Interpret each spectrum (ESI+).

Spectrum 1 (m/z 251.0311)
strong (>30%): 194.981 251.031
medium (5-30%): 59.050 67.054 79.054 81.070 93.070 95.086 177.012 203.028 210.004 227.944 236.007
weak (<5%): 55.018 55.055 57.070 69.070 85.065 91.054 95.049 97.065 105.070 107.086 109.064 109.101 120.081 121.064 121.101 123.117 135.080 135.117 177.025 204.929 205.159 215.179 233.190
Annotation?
Losses from the precursor: CH4S to 203.028. Tentative formulas, best first: C11H11N2OS2+, score 0.83. If right, neutral C11H10N2OS2, [M+H]+. Under C11H11N2OS2+: fragments: 210.004 C9H8NOS2+, 203.028 C10H7N2OS+, 177.012 C8H5N2OS+, 109.064 C7H9O+, 105.070 C8H9+, 93.070 C7H9+, 91.054 C7H7+, 79.054 C6H7+, 67.054 C5H7+, 59.050 C3H7O+, 55.055 C4H7+, 55.018 C3H3O+. RT = 6.0 min

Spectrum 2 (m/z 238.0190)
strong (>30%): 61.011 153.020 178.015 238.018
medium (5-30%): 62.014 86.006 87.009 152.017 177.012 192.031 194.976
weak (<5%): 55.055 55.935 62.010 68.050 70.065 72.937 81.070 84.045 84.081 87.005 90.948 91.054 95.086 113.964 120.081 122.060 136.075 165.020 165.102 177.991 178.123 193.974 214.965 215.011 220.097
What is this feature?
The ion is C10H9N2OS2+. The selected precursor is its M+1 isotope peak. RT = 6.2 min

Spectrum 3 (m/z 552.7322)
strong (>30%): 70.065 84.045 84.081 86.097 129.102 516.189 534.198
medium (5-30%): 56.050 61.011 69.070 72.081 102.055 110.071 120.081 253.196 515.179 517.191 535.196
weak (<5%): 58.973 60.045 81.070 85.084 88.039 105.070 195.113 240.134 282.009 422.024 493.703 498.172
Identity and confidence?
Small ions: 129.102 C6H13N2O+, 120.081 C8H10N+, 110.071 C5H8N3+, 102.055 C4H8NO2+, 86.097 C5H12N+, 84.081 C5H10N+, 84.045 C4H6NO+, 72.081 C4H10N+, 70.065 C4H8N+, 69.070 C5H9+, 56.050 C3H6N+. RT = 6.3 min

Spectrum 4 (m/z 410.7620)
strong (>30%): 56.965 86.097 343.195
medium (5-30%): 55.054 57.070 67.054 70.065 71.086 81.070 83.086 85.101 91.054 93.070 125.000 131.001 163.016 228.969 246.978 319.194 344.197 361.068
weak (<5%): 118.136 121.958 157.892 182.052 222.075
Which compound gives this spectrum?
Small ions: 93.070 C7H9+, 91.054 C7H7+, 86.097 C5H12N+, 85.101 C6H13+, 83.086 C6H11+, 81.070 C6H9+, 71.086 C5H11+, 70.065 C4H8N+, 67.054 C5H7+, 57.070 C4H9+, 55.054 C4H7+. RT = 6.0 min

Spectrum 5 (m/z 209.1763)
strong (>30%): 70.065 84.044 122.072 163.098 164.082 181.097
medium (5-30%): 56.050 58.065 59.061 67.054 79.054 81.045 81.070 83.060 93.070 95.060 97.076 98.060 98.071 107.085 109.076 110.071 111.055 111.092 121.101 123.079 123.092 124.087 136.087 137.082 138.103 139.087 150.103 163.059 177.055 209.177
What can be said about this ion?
Losses from the precursor: C3H9N to 150.103. Small ions: 150.103 C8H12N3+, 138.103 C7H12N3+, 136.087 C7H10N3+, 124.087 C6H10N3+, 123.092 C7H11N2+, 122.072 C6H8N3+, 111.092 C6H11N2+, 110.071 C5H8N3+, 109.076 C6H9N2+, 98.071 C4H8N3+, 97.076 C5H9N2+, 95.060 C5H7N2+, 83.060 C4H7N2+, 81.045 C4H5N2+, 70.065 C4H8N+, 59.061 C2H7N2+, 58.065 C3H8N+, 56.050 C3H6N+. RT = 4.7 min

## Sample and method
Species: Mus musculus
MS platform: Q Exactive
This injection: health: healthy; time: 12 days post infection; treatment: uninfected control; material: large intestine tissue; method: reverse phase C8, positive ESI, Q Exactive Plus, ddMS2; setting: 7.5 cm from anus
Study: Mice GIMap Large-Intestine Positive
